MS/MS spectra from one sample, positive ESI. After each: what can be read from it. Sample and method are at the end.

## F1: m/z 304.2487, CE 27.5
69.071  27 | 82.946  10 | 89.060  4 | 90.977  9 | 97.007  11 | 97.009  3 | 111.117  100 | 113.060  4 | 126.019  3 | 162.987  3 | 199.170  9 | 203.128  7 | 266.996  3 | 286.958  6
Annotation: Likely 2,2,4-Trimethyl-1,3-pentadienol diisobutyrate, CC(C)C(=O)OCC(C)(C)C(OC(=O)C(C)C)C(C)C (C16H30O4, [M+NH4]+). Likely class: Carboxylic acids and derivatives. Estimated probability 0.87. RT 558 s.
Peaks:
69.071 = C5H9+
111.117 = C8H15+
113.060 = C6H9O2+
199.170 = C12H23O2+
203.128 = C10H19O4+
Ranked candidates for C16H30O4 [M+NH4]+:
87% 2,2,4-Trimethyl-1,3-pentadienol diisobutyrate, CC(C)C(=O)OCC(C)(C)C(OC(=O)C(C)C)C(C)C
4% (3-butanoyloxy-2,2,4-trimethylpentyl) butanoate, CCCC(=O)OCC(C)(C)C(OC(=O)CCC)C(C)C
9% not listed

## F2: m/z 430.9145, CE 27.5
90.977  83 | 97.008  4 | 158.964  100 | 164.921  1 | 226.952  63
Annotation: Reads as salt cluster ion (C6H6O12Na7+). Estimated probability 0.84. RT 559 s.

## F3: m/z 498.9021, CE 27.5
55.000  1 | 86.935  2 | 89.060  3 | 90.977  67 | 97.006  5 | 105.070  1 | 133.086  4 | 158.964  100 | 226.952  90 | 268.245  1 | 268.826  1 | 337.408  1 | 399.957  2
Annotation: Reads as salt cluster ion (C7H3O10F6Na6+). Estimated probability 0.96. RT 559 s.

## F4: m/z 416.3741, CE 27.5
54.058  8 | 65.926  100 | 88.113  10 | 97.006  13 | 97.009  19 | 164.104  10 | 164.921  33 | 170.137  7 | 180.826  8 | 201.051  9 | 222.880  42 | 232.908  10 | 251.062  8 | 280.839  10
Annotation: Ion formula probably C24H50NO4+. This scan alone may not settle the call. Some main peaks are unassigned, so the spectrum may be mixed. RT 559 s.

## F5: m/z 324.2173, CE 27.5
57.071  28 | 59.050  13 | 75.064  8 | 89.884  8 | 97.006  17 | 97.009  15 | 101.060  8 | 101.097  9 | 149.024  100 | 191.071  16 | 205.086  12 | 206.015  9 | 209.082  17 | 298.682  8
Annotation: Likely formula C18H26O4 ([M+NH4]+, ion C18H30NO4+). Likely class: Benzene and substituted derivatives. This scan alone may not settle the call. Estimated probability 0.88. RT 561 s.
Peaks:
57.071 = C4H9+
59.050 = C3H7O+
101.060 = C5H9O2+
101.097 = C6H13O+
149.024 = C8H5O3+
209.082 = C11H13O4+

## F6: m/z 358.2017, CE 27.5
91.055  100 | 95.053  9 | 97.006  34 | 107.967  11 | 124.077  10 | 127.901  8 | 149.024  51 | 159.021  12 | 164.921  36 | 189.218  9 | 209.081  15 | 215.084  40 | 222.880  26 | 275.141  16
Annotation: Ion formula probably C21H28NO4+. This spectrum alone may not be enough to confirm it. RT 561 s.

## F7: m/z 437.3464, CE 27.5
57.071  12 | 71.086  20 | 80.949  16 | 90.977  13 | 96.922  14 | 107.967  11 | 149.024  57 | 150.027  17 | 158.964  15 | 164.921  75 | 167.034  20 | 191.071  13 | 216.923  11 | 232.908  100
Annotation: Composition C26H46NO4+; not identified further. The selected precursor is its M+1 isotope peak. RT 561 s.

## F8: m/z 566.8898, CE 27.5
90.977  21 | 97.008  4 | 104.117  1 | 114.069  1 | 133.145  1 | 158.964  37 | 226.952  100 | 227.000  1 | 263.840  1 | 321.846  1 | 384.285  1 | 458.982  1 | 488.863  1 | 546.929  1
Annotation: Likely inorganic or metal-containing ion. Estimated probability 0.80. RT 562 s.

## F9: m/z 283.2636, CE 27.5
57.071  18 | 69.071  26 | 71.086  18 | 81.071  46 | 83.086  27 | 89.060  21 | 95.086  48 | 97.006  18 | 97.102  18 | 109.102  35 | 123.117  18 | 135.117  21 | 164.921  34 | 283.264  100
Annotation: Likely formula C18H34O2 ([M+H]+, ion C18H35O2+). Estimated probability 0.78. RT 562 s.
Peaks:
57.071 = C4H9+
69.071 = C5H9+
71.086 = C5H11+
81.071 = C6H9+
83.086 = C6H11+
95.086 = C7H11+
97.102 = C7H13+
109.102 = C8H13+
123.117 = C9H15+
135.117 = C10H15+
283.264 = precursor

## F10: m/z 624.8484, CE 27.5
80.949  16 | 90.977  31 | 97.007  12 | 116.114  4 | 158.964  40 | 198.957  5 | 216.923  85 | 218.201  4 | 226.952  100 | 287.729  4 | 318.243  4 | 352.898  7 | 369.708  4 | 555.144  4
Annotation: Likely inorganic or metal-containing ion. Estimated probability 0.80. RT 563 s.

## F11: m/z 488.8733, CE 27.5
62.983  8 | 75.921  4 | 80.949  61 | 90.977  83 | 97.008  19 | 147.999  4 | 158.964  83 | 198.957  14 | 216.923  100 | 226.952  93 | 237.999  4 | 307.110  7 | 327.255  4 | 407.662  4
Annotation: Likely inorganic or metal-containing ion. Estimated probability 0.80. RT 564 s.

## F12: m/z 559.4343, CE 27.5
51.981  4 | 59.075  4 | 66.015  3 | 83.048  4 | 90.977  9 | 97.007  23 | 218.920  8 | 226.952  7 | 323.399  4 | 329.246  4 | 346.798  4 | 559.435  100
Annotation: Ion formula probably C33H60NaO5+. This scan alone may not settle the call. RT 565 s.

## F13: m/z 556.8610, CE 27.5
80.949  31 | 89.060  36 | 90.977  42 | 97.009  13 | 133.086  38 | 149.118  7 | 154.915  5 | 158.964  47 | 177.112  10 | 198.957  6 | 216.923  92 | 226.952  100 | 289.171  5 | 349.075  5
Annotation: Likely inorganic or metal-containing ion. Estimated probability 0.80. RT 565 s.

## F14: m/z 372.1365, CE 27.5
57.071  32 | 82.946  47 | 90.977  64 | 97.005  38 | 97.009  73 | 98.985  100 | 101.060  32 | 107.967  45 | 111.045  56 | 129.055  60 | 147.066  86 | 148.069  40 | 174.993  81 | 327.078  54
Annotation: Neutral losses: C2H7N to 327.078. By mass alone: 147.066 C6H11O4+, 129.055 C6H9O3+, 111.045 C6H7O2+, 101.060 C5H9O2+. The spectrum may be mixed. RT 565 s.

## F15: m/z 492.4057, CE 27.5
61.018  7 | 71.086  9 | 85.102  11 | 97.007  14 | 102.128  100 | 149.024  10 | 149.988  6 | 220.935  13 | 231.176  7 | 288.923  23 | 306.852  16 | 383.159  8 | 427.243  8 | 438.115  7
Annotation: Ion formula probably C30H54NO4+. Estimated probability 0.82. RT 566 s.
Peaks:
71.086 = C5H11+
85.102 = C6H13+
102.128 = C6H16N+
149.024 = C8H5O3+
231.176 = C16H23O+

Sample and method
Organism or sample type: Homo sapiens
Mass spectrometer: Thermo Q Exactive Orbitrap
Strain: TERT-hWA
Material: Adipocyte spheroids
Extract: ACN phase
Time: day 19
Treatment: adipogenic differentiation cocktail
Method: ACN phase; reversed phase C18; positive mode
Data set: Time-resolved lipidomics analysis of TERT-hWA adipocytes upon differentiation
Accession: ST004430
